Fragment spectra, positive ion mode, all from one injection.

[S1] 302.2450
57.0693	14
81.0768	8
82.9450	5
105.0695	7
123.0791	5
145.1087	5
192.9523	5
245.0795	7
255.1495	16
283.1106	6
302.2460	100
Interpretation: The ion is C18H33NNaO+. This ion alone may not settle the call. RT = 629 s

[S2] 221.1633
65.0377	10	C5H5+ (loss of C8H16N2O)
73.0348	9
91.0546	100	C7H7+ (loss of C6H14N2O)
92.0576	7
103.0555	11
130.0869	10
144.0955	5
179.1074	13
Interpretation: Tentative composition C13H21N2O+. The call may need more than this one scan. RT = 708 s

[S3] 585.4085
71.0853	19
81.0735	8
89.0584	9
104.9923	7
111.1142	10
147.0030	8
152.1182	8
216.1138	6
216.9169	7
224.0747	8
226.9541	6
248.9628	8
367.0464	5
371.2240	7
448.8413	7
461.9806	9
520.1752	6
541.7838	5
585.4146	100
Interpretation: Low-mass fragments fit 89.0584 C4H9O2+, 71.0853 C5H11+. Commonly read as 89.0584 (polyethylene glycol unit), though other structures fit. Formula: undetermined. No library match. RT = 859 s

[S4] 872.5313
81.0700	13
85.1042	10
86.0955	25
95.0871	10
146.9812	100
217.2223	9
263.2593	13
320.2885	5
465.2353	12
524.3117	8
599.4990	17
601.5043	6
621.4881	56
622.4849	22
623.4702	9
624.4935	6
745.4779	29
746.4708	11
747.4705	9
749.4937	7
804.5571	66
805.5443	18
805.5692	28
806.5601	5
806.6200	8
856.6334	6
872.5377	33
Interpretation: Low-mass fragments fit 86.0955 C5H12N+, 81.0700 C6H9+. Commonly read as 86.0955 (leucine or isoleucine immonium), though other structures fit. Formula: undetermined. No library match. RT = 952 s

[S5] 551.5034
55.0533	7	C4H7+
57.0705	27	C4H9+
58.0741	10
67.0522	8
71.0862	10	C5H11+
81.0912	11
83.0857	8	C6H11+
85.1006	36	C6H13+
97.1017	10	C7H13+
109.0641	9	C7H9O+
109.1011	9	C8H13+
111.1173	7	C8H15+
149.0600	7	C9H9O2+
169.1960	9	C12H25+
173.0960	6	C12H13O+
221.1382	14
239.2372	14	C16H31O+
255.2305	5	C16H31O2+
354.3378	5
381.0948	7
483.1781	5
517.2427	5
551.5059	100	C35H67O4+ (precursor)
Interpretation: Tentative composition C35H67O4+. Likely class: Glycerolipids. RT = 962 s

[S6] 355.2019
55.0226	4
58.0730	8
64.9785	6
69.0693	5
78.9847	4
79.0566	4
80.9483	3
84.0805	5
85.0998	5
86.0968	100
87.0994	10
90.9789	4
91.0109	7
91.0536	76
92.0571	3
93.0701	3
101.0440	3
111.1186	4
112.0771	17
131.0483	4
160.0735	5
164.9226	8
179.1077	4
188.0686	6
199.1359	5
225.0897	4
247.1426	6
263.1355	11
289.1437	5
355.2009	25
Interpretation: Low-mass fragments fit 91.0536 C7H7+, 86.0968 C5H12N+, 85.0998 C6H13+, 84.0805 C5H10N+. Commonly read as 91.0536 (benzyl or tropylium), 86.0968 (leucine or isoleucine immonium), though other structures fit. Formula: undetermined. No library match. RT = 1055 s

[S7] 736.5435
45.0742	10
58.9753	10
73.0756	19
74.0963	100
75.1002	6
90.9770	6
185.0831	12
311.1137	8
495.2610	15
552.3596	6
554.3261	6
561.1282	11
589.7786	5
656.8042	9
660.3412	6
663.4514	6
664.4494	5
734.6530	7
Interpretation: Low-mass fragments fit 74.0963 C4H12N+, 73.0756 C3H9N2+. Formula: undetermined. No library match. RT = 1066 s

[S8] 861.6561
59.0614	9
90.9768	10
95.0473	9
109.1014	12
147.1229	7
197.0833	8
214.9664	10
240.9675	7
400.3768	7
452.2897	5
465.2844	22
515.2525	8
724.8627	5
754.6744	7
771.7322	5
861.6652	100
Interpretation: Low-mass fragments fit 147.1229 C5H15N4O+, 109.1014 C8H13+, 59.0614 C2H7N2+. Formula: undetermined. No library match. RT = 1138 s

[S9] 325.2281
54.0338	6	C3H4N+
55.0546	7	C4H7+
58.0651	7	C3H8N+
59.0593	6	C2H7N2+
63.0166	6
80.9735	9
81.0685	12
84.0802	24	C5H10N+
86.0962	71	C5H12N+
87.0978	10
88.9640	8
91.0530	100	C7H7+ benzyl/tropylium
95.0157	6
98.9843	71
109.1020	5	C8H13+
115.0743	7
123.1147	5
135.0789	6	C9H11O+ (loss of C12H18N2)
141.0929	6
153.0544	6
163.0444	5
163.1112	6	C11H15O+ (loss of C10H14N2)
172.9767	3
174.9962	6
179.0880	4
191.0281	4
191.0810	5
195.0988	6
233.1636	23	C14H21N2O+ (loss of C7H8)
234.1696	9
252.1766	6
325.2275	34	C21H29N2O+ (precursor)
Interpretation: Likely Denatonium, CC[N+](CC)(CC(=O)Nc1c(C)cccc1C)Cc1ccccc1 (C21H29N2O, [M]+). Likely class: Carboxylic acids and derivatives. RT = 1291 s.
Candidates for C21H29N2O [M]+, with the chance of each: Denatonium, CC[N+](CC)(CC(=O)Nc1c(C)cccc1C)Cc1ccccc1 0.86; none of these 0.14

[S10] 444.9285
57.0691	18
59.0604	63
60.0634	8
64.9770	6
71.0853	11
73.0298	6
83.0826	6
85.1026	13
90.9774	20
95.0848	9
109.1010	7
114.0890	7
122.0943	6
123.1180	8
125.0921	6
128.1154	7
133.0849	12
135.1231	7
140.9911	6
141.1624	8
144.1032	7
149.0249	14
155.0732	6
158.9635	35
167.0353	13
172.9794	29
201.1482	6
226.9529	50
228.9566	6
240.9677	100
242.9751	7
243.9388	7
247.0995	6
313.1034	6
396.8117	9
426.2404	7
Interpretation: Low-mass fragments fit 141.1624 C10H21+, 109.1010 C8H13+, 71.0853 C5H11+, 59.0604 C2H7N2+, 57.0691 C4H9+. Formula: undetermined. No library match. RT = 1491 s

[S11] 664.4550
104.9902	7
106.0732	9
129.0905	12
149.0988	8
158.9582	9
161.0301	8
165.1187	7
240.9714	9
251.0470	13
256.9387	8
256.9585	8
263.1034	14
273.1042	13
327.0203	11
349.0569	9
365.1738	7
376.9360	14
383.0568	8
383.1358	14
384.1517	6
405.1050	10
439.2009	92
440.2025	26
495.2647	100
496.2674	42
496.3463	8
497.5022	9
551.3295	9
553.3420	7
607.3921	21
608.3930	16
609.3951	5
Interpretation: Likely formula C42H63O4P ([M+H]+, ion C42H64O4P+). The selected precursor is its M+1 isotope peak. RT = 1621 s

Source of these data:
Sample origin: Nepenthes x ventrata
Instrument: Bruker Daltonics maXis series
Method: diluted 1:10 injection, positive mode
Treatment: untreated (no prey)
Time: 72 h
Material: pitcher tissue
Extract: non-polar (MTBE)
Dataset: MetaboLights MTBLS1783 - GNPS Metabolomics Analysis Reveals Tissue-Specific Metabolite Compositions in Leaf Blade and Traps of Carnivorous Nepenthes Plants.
Tags: GNPS Metabolomics MetaboLights
